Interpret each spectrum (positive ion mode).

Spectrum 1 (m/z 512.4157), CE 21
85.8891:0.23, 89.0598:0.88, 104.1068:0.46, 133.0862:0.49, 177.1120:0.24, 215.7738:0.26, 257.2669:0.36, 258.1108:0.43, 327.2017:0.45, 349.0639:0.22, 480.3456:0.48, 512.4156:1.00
Best ion formula, uncertain: C26H58NO8+. The call may need more than this one scan. Estimated probability 0.82. It comes off at 296 s.
Assigned peaks: 89.0598: C4H9O2+; 133.0862: C6H13O3+; 177.1120: C8H17O4+; 327.2017: C14H31O8+ (loss of C12H27N); 512.4156: C26H58NO8+ precursor

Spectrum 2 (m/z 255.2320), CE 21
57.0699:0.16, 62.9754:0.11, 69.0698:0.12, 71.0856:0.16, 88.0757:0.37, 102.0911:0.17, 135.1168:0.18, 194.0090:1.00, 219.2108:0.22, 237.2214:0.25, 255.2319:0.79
Best ion formula, uncertain: C16H31O2+. The call may need more than this one scan. It comes off at 298 s.

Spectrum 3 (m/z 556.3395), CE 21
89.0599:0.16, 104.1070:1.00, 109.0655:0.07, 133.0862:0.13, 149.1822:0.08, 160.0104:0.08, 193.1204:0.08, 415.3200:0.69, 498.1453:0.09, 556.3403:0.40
A weak lead: LPE 24:5, C29H50NO7P, [M+H]+. Estimated probability 0.57. The spectrum may be mixed. It comes off at 297 s.
Assigned peaks: 104.1070: C5H14NO+; 109.0655: C7H9O+; 415.3200: C27H43O3+ (loss of C2H8NO4P); 556.3403: C29H51NO7P+ precursor

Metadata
Sample origin: Homo sapiens; human cytomegalovirus
Mass spectrometer: Thermo Orbitrap Exploris 240
Run details: method: positive mode, reversed phase C18; time: 72 hours post infection; strain: primary human foreskin fibroblasts (HFF); treatment: HCMV infection with vehicle (water); material: cultured primary fibroblast cells; dna synthesis inhibtor: H20 Time
Study: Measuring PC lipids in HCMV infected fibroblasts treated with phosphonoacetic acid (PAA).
